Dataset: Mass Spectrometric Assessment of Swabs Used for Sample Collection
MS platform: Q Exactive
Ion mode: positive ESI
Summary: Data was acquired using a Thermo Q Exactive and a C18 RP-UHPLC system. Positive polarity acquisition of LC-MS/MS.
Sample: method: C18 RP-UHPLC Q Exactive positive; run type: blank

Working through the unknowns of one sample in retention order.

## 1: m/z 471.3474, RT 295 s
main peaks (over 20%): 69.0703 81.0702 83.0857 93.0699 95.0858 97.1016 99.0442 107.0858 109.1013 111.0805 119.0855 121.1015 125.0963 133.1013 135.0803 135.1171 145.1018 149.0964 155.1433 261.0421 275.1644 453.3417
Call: By mass alone: 155.1433 C10H19O+, 149.0964 C10H13O+, 145.1018 C11H13+, 135.1171 C10H15+, 119.0855 C9H11+, 109.1013 C8H13+, 107.0858 C8H11+, 99.0442 C5H7O2+, 97.1016 C7H13+, 95.0858 C7H11+, 93.0699 C7H9+, 83.0857 C6H11+, 81.0702 C6H9+, 69.0703 C5H9+.

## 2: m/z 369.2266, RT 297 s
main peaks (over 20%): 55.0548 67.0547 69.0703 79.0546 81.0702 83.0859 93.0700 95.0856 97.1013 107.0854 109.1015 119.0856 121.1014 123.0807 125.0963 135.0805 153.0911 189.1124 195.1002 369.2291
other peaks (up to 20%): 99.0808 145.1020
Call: Best ion formula, uncertain: C20H33O6+. Another ion of the same compound would help confirm this. Estimated probability 0.81.
Assigned peaks: 55.0548 C4H7+; 67.0547 C5H7+; 69.0703 C5H9+; 79.0546 C6H7+; 81.0702 C6H9+; 83.0859 C6H11+; 93.0700 C7H9+; 95.0856 C7H11+; 97.1013 C7H13+; 99.0808 C6H11O+; 107.0854 C8H11+; 109.1015 C8H13+; 119.0856 C9H11+; 145.1020 C11H13+; 153.0911 C9H13O2+; 189.1124 C9H17O4+; 369.2291 C20H33O6+ (precursor)

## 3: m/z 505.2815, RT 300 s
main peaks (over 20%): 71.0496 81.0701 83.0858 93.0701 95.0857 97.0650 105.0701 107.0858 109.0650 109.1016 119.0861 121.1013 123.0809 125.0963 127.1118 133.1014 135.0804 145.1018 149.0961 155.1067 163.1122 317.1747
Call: By mass alone: 163.1122 C11H15O+, 145.1018 C11H13+, 119.0861 C9H11+, 109.1016 C8H13+, 109.0650 C7H9O+, 107.0858 C8H11+, 105.0701 C8H9+, 97.0650 C6H9O+, 95.0857 C7H11+, 93.0701 C7H9+, 83.0858 C6H11+, 81.0701 C6H9+, 71.0496 C4H7O+. Ranked ion formulas (unconfirmed): C28H41O8+ 0.29. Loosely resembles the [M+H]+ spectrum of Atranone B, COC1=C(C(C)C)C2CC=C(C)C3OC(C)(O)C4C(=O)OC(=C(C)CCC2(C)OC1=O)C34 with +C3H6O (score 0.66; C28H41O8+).

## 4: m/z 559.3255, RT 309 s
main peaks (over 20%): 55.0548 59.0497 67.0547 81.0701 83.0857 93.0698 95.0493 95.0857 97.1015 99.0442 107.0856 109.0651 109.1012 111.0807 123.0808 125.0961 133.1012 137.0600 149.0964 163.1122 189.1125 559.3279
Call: By mass alone: 163.1122 C11H15O+, 149.0964 C10H13O+, 111.0807 C7H11O+, 109.1012 C8H13+, 109.0651 C7H9O+, 107.0856 C8H11+, 99.0442 C5H7O2+, 97.1015 C7H13+, 95.0857 C7H11+, 95.0493 C6H7O+, 93.0698 C7H9+, 83.0857 C6H11+, 81.0701 C6H9+, 67.0547 C5H7+, 59.0497 C3H7O+, 55.0548 C4H7+.

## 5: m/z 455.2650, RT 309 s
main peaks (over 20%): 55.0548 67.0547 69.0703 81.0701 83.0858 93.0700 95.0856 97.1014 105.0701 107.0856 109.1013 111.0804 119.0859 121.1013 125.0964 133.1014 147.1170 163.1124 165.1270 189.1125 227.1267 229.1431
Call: Ranked ion formulas (unconfirmed): C24H39O8+ 0.50; C25H35N4O4+ 0.29. If C24H39O8+: fragments: 229.1431 C12H21O4+, 189.1125 C9H17O4+, 165.1270 C11H17O+, 163.1124 C11H15O+, 147.1170 C11H15+, 119.0859 C9H11+, 111.0804 C7H11O+, 109.1013 C8H13+, 107.0856 C8H11+, 105.0701 C8H9+, 97.1014 C7H13+, 95.0856 C7H11+, 93.0700 C7H9+, 83.0858 C6H11+, 81.0701 C6H9+, 69.0703 C5H9+, 67.0547 C5H7+, 55.0548 C4H7+.

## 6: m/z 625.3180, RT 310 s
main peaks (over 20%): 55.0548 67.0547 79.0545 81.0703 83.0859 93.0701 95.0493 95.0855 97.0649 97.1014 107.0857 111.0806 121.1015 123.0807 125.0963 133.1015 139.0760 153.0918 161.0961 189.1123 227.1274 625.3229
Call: By mass alone: 153.0918 C9H13O2+, 111.0806 C7H11O+, 107.0857 C8H11+, 97.1014 C7H13+, 97.0649 C6H9O+, 95.0855 C7H11+, 95.0493 C6H7O+, 93.0701 C7H9+, 83.0859 C6H11+, 81.0703 C6H9+, 79.0545 C6H7+, 67.0547 C5H7+, 55.0548 C4H7+. Ranked ion formulas (unconfirmed): C27H49N2O14+ 0.18.

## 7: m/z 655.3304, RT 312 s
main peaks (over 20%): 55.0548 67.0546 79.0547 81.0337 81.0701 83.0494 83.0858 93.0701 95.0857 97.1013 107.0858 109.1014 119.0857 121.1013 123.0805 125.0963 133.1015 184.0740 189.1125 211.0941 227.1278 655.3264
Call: By mass alone: 119.0857 C9H11+, 109.1014 C8H13+, 107.0858 C8H11+, 97.1013 C7H13+, 95.0857 C7H11+, 93.0701 C7H9+, 83.0858 C6H11+, 83.0494 C5H7O+, 81.0701 C6H9+, 81.0337 C5H5O+, 79.0547 C6H7+, 67.0546 C5H7+, 55.0548 C4H7+.

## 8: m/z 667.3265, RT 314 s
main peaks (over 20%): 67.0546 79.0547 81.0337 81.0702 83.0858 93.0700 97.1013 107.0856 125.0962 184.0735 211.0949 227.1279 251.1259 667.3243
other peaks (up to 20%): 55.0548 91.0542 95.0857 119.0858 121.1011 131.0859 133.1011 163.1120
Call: By mass alone: 163.1120 C11H15O+, 131.0859 C10H11+, 119.0858 C9H11+, 107.0856 C8H11+, 97.1013 C7H13+, 95.0857 C7H11+, 93.0700 C7H9+, 91.0542 C7H7+, 83.0858 C6H11+, 81.0702 C6H9+, 81.0337 C5H5O+, 79.0547 C6H7+, 67.0546 C5H7+, 55.0548 C4H7+. Often a marker: 91.0542 (benzyl or tropylium); isomers are possible.

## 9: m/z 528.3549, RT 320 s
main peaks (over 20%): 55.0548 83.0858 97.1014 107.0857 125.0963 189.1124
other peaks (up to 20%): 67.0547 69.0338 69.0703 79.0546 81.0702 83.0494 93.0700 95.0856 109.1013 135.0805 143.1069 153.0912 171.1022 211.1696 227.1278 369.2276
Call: By mass alone: 171.1022 C9H15O3+, 143.1069 C8H15O2+, 109.1013 C8H13+, 107.0857 C8H11+, 97.1014 C7H13+, 95.0856 C7H11+, 93.0700 C7H9+, 83.0858 C6H11+, 83.0494 C5H7O+, 81.0702 C6H9+, 79.0546 C6H7+, 69.0703 C5H9+, 69.0338 C4H5O+, 67.0547 C5H7+, 55.0548 C4H7+. Ranked ion formulas (unconfirmed): C28H50NO8+ 0.30.

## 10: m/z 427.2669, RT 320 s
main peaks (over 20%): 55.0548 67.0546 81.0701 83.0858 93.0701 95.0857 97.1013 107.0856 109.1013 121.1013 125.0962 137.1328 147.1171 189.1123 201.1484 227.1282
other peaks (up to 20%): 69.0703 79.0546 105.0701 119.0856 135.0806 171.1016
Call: Likely formula C23H38O7 ([M+H]+, ion C23H39O7+). Estimated probability 0.72.
Assigned peaks: 55.0548 C4H7+; 67.0546 C5H7+; 69.0703 C5H9+; 79.0546 C6H7+; 81.0701 C6H9+; 83.0858 C6H11+; 93.0701 C7H9+; 95.0857 C7H11+; 97.1013 C7H13+; 105.0701 C8H9+; 107.0856 C8H11+; 109.1013 C8H13+; 119.0856 C9H11+; 137.1328 C10H17+; 147.1171 C11H15+; 171.1016 C9H15O3+; 189.1123 C9H17O4+; 201.1484 C11H21O3+; 227.1282 C12H19O4+

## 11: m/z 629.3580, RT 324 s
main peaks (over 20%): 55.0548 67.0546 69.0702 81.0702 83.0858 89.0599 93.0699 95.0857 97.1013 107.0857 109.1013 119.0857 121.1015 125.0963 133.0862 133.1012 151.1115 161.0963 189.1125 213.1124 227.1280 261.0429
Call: By mass alone: 119.0857 C9H11+, 109.1013 C8H13+, 107.0857 C8H11+, 97.1013 C7H13+, 95.0857 C7H11+, 93.0699 C7H9+, 89.0599 C4H9O2+, 83.0858 C6H11+, 81.0702 C6H9+, 69.0702 C5H9+, 67.0546 C5H7+, 55.0548 C4H7+. Often a marker: 89.0599 (polyethylene glycol unit); isomers are possible.

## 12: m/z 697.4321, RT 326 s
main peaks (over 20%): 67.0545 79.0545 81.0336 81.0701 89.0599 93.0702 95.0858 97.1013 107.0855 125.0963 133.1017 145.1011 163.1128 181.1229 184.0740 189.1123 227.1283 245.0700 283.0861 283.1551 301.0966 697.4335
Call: By mass alone: 163.1128 C11H15O+, 145.1011 C11H13+, 107.0855 C8H11+, 97.1013 C7H13+, 95.0858 C7H11+, 93.0702 C7H9+, 89.0599 C4H9O2+, 81.0701 C6H9+, 81.0336 C5H5O+, 79.0545 C6H7+, 67.0545 C5H7+. Often a marker: 89.0599 (polyethylene glycol unit); isomers are possible.

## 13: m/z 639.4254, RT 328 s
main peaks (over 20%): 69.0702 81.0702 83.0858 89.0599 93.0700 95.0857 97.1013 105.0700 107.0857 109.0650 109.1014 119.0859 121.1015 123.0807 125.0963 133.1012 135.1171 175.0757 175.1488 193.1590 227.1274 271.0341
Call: By mass alone: 135.1171 C10H15+, 119.0859 C9H11+, 109.1014 C8H13+, 109.0650 C7H9O+, 107.0857 C8H11+, 105.0700 C8H9+, 97.1013 C7H13+, 95.0857 C7H11+, 93.0700 C7H9+, 89.0599 C4H9O2+, 83.0858 C6H11+, 81.0702 C6H9+, 69.0702 C5H9+. Often a marker: 89.0599 (polyethylene glycol unit); isomers are possible.

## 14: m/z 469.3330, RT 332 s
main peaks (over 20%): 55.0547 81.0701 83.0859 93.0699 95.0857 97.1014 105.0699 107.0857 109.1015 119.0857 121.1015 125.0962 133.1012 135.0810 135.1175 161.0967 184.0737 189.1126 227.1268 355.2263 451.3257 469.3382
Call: Ranked ion formulas (unconfirmed): C30H45O4+ 0.77; C27H49O4S+ 0.09. If C30H45O4+: fragments: 355.2263 C23H31O3+, 189.1126 C9H17O4+, 161.0967 C11H13O+, 135.1175 C10H15+, 119.0857 C9H11+, 109.1015 C8H13+, 107.0857 C8H11+, 105.0699 C8H9+, 97.1014 C7H13+, 95.0857 C7H11+, 93.0699 C7H9+, 83.0859 C6H11+, 81.0701 C6H9+, 55.0547 C4H7+.

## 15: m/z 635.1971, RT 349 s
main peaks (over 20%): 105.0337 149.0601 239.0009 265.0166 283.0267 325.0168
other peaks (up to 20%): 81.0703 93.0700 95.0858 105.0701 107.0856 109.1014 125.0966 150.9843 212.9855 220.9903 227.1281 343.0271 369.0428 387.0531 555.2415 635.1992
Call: By mass alone: 107.0856 C8H11+, 105.0701 C8H9+, 93.0700 C7H9+, 81.0703 C6H9+.

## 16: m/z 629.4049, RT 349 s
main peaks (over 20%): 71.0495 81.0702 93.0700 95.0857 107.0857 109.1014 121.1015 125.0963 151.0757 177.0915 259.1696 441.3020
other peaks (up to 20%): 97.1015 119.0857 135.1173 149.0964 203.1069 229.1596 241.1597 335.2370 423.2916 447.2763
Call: Ranked ion formulas (unconfirmed): C37H57O8+ 0.70. Top candidate: [M+H]+ of C37H56O8. If C37H57O8+: assigned ions: 447.2763 C26H39O6+, 441.3020 C28H41O4+, 423.2916 C28H39O3+, 335.2370 C24H31O+, 259.1696 C17H23O2+, 241.1597 C17H21O+, 229.1596 C16H21O+, 203.1069 C13H15O2+, 177.0915 C11H13O2+, 151.0757 C9H11O2+, 149.0964 C10H13O+, 135.1173 C10H15+, 119.0857 C9H11+, 109.1014 C8H13+, 107.0857 C8H11+, 97.1015 C7H13+, 95.0857 C7H11+, 93.0700 C7H9+, 81.0702 C6H9+, 71.0495 C4H7O+.

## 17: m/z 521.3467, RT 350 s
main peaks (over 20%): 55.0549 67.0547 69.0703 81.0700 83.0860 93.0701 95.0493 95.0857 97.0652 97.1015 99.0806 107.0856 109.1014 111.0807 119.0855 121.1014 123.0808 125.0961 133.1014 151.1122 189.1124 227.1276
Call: Ranked ion formulas (unconfirmed): C30H49O7+ 0.84. Top candidate: [M+H]+ of C30H48O7. If C30H49O7+: peaks explained: 227.1276 C12H19O4+, 189.1124 C9H17O4+, 151.1122 C10H15O+, 119.0855 C9H11+, 111.0807 C7H11O+, 109.1014 C8H13+, 107.0856 C8H11+, 99.0806 C6H11O+, 97.1015 C7H13+, 97.0652 C6H9O+, 95.0857 C7H11+, 95.0493 C6H7O+, 93.0701 C7H9+, 83.0860 C6H11+, 81.0700 C6H9+, 69.0703 C5H9+, 67.0547 C5H7+, 55.0549 C4H7+.

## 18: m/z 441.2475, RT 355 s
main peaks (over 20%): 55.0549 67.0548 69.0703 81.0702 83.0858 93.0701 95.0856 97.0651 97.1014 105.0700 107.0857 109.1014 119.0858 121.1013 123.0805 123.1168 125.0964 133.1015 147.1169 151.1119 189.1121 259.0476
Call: Ranked ion formulas (unconfirmed): C23H37O8+ 0.74. If C23H37O8+: assigned ions: 189.1121 C9H17O4+, 151.1119 C10H15O+, 147.1169 C11H15+, 123.1168 C9H15+, 119.0858 C9H11+, 109.1014 C8H13+, 107.0857 C8H11+, 105.0700 C8H9+, 97.1014 C7H13+, 97.0651 C6H9O+, 95.0856 C7H11+, 93.0701 C7H9+, 83.0858 C6H11+, 81.0702 C6H9+, 69.0703 C5H9+, 67.0548 C5H7+, 55.0549 C4H7+.

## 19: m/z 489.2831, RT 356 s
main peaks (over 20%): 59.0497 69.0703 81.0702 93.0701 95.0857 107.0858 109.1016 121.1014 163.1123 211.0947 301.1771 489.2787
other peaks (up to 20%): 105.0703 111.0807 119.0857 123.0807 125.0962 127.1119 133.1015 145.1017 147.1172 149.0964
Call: By mass alone: 163.1123 C11H15O+, 149.0964 C10H13O+, 147.1172 C11H15+, 145.1017 C11H13+, 127.1119 C8H15O+, 119.0857 C9H11+, 111.0807 C7H11O+, 109.1016 C8H13+, 107.0858 C8H11+, 105.0703 C8H9+, 95.0857 C7H11+, 93.0701 C7H9+, 81.0702 C6H9+, 69.0703 C5H9+, 59.0497 C3H7O+. Ranked ion formulas (unconfirmed): C26H42NaO7+ 0.16.

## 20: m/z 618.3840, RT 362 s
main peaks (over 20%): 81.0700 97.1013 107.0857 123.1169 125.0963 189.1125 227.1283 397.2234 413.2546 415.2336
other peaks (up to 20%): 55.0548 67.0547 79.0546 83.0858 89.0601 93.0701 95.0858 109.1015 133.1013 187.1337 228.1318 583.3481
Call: Best ion formula, uncertain: C31H56NO11+.
Assigned peaks: 55.0548 C4H7+; 67.0547 C5H7+; 79.0546 C6H7+; 81.0700 C6H9+; 83.0858 C6H11+; 89.0601 C4H9O2+; 93.0701 C7H9+; 95.0858 C7H11+; 97.1013 C7H13+; 107.0857 C8H11+; 109.1015 C8H13+; 123.1169 C9H15+; 187.1337 C10H19O3+; 189.1125 C9H17O4+; 227.1283 C12H19O4+; 397.2234 C21H33O7+; 413.2546 C22H37O7+; 415.2336 C21H35O8+; 583.3481 C31H51O10+ (loss of H2O + NH3)

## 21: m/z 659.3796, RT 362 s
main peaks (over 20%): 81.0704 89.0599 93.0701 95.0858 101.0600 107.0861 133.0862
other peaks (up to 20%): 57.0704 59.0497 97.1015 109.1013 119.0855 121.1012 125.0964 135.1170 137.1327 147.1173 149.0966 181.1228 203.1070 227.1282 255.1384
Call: Ranked ion formulas (unconfirmed): C37H55O10+ 0.68. Top candidate: [M+H]+ of C37H54O10. If C37H55O10+: fragment formulas: 255.1384 C17H19O2+, 227.1282 C12H19O4+, 203.1070 C13H15O2+, 181.1228 C11H17O2+, 149.0966 C10H13O+, 147.1173 C11H15+, 137.1327 C10H17+, 135.1170 C10H15+, 119.0855 C9H11+, 109.1013 C8H13+, 107.0861 C8H11+, 101.0600 C5H9O2+, 97.1015 C7H13+, 95.0858 C7H11+, 93.0701 C7H9+, 81.0704 C6H9+, 59.0497 C3H7O+, 57.0704 C4H9+.

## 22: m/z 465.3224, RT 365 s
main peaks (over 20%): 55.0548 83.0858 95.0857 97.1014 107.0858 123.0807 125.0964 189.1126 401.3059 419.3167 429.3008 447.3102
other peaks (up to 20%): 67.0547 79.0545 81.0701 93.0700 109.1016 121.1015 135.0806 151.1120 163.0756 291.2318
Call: Mass differences fit 2 H2O to 429.3008, CH2O2 to 419.3167, CH2O2 + H2O to 401.3059. Ranked ion formulas (unconfirmed): C27H45O6+ 0.85; C28H41N4O2+ 0.10. If C27H45O6+: fragments: 447.3102 C27H43O5+, 429.3008 C27H41O4+, 419.3167 C26H43O4+, 401.3059 C26H41O3+, 291.2318 C19H31O2+, 189.1126 C9H17O4+, 163.0756 C10H11O2+, 151.1120 C10H15O+, 109.1016 C8H13+, 107.0858 C8H11+, 97.1014 C7H13+, 95.0857 C7H11+, 93.0700 C7H9+, 83.0858 C6H11+, 81.0701 C6H9+, 79.0545 C6H7+, 67.0547 C5H7+, 55.0548 C4H7+.
